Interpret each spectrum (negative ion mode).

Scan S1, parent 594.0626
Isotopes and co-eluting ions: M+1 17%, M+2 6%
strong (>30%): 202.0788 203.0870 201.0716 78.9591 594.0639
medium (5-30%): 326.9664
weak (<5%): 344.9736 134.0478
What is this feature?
Tentatively CC1OC(OP(=O)(O)OP(=O)(O)OCC2OC(n3cnc4c(N)ncnc43)C(O)C2O)C(O)C(O)C1O or a related isomer (C16H25N5O14P2, [M+Na-2H]-). Another ion of the same compound would help confirm this. Retention 295 s. CE 40.
Assigned peaks: 78.9591 O3P- | 134.0478 C5H4N5- | 594.0639 C16H23N5NaO14P2- precursor

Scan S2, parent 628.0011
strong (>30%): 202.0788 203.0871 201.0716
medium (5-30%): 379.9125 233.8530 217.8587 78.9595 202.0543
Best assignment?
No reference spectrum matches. No confident formula. Retention 296 s. CE 40.

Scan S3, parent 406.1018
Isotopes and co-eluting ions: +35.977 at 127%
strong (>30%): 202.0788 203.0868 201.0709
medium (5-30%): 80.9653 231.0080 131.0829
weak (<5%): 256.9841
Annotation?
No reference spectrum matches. Tentative formulas, best first: C14H21N3O9P- (74% of fragment height). Low-mass fragments fit 131.0829 C5H11N2O2-. Retention 296 s. CE 40.

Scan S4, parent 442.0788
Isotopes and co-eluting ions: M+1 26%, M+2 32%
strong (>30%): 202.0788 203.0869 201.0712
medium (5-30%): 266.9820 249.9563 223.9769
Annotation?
Probably not a sample metabolite as such: copper adduct ion, CuC15H25NO10-. Retention 297 s. CE 40.

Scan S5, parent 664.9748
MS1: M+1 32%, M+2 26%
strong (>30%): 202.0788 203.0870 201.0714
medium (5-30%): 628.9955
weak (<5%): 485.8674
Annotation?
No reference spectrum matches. Tentative formulas, best first: C21H13O25- (68% of fragment height). The first would be C21H14O25 as [M-H]-. Retention 298 s. CE 40.

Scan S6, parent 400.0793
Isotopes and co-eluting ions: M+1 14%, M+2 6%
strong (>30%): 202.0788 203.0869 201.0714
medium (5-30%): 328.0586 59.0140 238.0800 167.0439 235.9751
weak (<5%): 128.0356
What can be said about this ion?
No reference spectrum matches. No confident formula. Low-mass fragments fit 59.0140 C2H3O2-. Retention 299 s. CE 40.

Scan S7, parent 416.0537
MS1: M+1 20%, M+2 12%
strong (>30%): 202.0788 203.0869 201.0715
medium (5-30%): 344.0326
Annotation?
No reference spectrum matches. Tentative formulas, best first: C19H15NO8P- (84% of fragment height). The first would be C19H16NO8P as [M-H]-. Retention 300 s. CE 40.

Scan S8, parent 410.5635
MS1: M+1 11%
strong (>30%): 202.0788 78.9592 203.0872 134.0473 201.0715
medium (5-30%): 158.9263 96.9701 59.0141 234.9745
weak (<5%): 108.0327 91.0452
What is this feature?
Likely multiply charged ion. Another ion of the same compound would help confirm this. Retention 300 s. CE 40.

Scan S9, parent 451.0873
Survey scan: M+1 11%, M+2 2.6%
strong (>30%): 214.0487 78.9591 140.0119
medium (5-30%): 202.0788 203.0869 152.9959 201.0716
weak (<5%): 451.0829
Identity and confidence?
Best ion formula, uncertain: C10H26N2NaO12P2-. Another ion of the same compound would help confirm this. Retention 302 s. CE 40.
Assigned peaks: 78.9591 O3P- | 451.0829 C10H26N2NaO12P2- precursor

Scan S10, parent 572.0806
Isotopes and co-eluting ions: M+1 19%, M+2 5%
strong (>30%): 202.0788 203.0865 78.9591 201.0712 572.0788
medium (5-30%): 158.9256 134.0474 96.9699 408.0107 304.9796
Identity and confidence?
Tentatively CC1OC(OP(=O)(O)OP(=O)(O)OCC2OC(n3cnc4c(N)ncnc43)C(O)C2O)C(O)C(O)C1O or a related isomer (C16H25N5O14P2, [M-H]-). Retention 302 s. CE 40.
Chance of each structure for C16H25N5O14P2 [M-H]-: CC1OC(OP(=O)(O)OP(=O)(O)OCC2OC(n3cnc4c(N)ncnc43)C(O)C2O)C(O)C(O)C1O (0.21) | COC1OC(COP(=O)(O)OP(=O)(O)OCC2OC(n3cnc4c(N)ncnc43)C(O)C2O)C(O)C1O (0.05) | not listed (0.74)
Assigned peaks: 78.9591 O3P- | 96.9699 H2O4P- | 134.0474 C5H4N5- | 572.0788 C16H24N5O14P2- precursor

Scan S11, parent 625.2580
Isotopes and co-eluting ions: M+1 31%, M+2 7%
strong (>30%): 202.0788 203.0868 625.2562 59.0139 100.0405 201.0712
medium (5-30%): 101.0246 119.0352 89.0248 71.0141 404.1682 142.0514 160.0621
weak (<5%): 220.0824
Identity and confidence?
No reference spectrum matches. Tentative formulas, best first: C22H46N2O16P- (92% of fragment height). Low-mass fragments fit 142.0514 C6H8NO3-, 119.0352 C4H7O4-, 101.0246 C4H5O3-, 100.0405 C4H6NO2-, 89.0248 C3H5O3-, 71.0141 C3H3O2-, 59.0139 C2H3O2-. Retention 302 s. CE 40.

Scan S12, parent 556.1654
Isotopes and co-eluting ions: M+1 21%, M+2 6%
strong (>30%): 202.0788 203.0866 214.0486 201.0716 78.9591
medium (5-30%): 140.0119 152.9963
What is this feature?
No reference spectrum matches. No confident formula. Retention 302 s. CE 40.

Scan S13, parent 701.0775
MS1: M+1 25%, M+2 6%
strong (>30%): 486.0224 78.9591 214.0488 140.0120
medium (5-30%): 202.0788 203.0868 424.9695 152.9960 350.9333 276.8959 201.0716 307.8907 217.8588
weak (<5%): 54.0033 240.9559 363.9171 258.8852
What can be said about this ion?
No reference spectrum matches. Tentative formulas, best first: C18H31N4O19P2S- (88% of fragment height). Retention 303 s. CE 40.

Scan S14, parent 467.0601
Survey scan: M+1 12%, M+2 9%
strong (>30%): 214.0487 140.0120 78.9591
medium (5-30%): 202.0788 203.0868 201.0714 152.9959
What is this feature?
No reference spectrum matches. Tentative formulas, best first: C16H20O14P- (97% of fragment height). Retention 303 s. CE 40.

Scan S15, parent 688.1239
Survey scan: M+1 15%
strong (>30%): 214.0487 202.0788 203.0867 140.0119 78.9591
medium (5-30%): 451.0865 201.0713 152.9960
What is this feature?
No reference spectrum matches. Tentative formulas, best first: C22H31N3O20P- (93% of fragment height). Retention 303 s. CE 40.

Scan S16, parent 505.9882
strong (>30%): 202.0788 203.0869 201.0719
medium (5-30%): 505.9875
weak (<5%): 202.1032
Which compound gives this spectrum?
Probably not a sample metabolite as such: copper adduct ion, CuC13H18N3O12Cl-. Retention 303 s. CE 10.

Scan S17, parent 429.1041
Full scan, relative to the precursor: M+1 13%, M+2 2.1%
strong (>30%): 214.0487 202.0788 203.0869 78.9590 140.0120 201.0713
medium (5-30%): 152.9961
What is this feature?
Best ion formula, uncertain: C10H27N2O12P2-. Retention 304 s. CE 40.
Assigned peaks: 78.9590 O3P- | 140.0120 C2H7NO4P- | 152.9961 C3H6O5P- | 214.0487 C5H13NO6P-

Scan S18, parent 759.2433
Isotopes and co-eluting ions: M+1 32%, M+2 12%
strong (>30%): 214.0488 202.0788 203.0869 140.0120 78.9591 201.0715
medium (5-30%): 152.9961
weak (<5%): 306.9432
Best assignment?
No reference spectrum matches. Tentative formulas, best first: C25H48N2O22P- (97% of fragment height). Retention 304 s. CE 40.

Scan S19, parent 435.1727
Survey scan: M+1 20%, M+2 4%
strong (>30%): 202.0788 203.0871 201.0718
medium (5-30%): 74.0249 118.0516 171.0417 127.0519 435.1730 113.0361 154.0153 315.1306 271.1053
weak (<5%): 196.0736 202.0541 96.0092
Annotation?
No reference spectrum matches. No confident formula. Low-mass fragments fit 113.0361 C4H5N2O2-, 74.0249 C2H4NO2-. Retention 305 s. CE 40.

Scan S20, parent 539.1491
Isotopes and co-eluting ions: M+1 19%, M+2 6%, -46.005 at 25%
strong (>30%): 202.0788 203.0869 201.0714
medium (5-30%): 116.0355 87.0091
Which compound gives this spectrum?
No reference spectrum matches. Tentative formulas, best first: C27H27N2O8S- (84% of fragment height). Under C27H27N2O8S-: fragment formulas: 116.0355 C4H6NO3-, 87.0091 C3H3O3-. Retention 305 s. CE 40.

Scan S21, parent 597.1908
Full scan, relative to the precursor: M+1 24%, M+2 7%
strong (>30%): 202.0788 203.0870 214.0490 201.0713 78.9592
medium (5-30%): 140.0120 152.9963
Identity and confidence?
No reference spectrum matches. Tentative formulas, best first: C19H38N2O17P- (92% of fragment height). Retention 305 s. CE 40.

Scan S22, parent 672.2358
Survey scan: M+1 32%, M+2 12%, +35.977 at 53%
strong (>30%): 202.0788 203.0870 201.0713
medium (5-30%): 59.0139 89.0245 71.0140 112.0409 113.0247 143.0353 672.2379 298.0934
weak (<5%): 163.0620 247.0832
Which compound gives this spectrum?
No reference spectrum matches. Tentative formulas, best first: C26H42NO19- (88% of fragment height); C37H39NO9P- (92% of fragment height). Under C26H42NO19-: fragment formulas: 298.0934 C13H16NO7-, 247.0832 C10H15O7-, 163.0620 C6H11O5-, 143.0353 C6H7O4-, 113.0247 C5H5O3-, 112.0409 C5H6NO2-, 89.0245 C3H5O3-, 71.0140 C3H3O2-, 59.0139 C2H3O2-. Retention 306 s. CE 40.

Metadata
Acquired on: Thermo Orbitrap Exploris 120
This injection: run type: pooled QC; chromatography: HILIC; Premier ZHILIC column (2.1 × 100 mm, 1.7 μm); material: Colon
Title: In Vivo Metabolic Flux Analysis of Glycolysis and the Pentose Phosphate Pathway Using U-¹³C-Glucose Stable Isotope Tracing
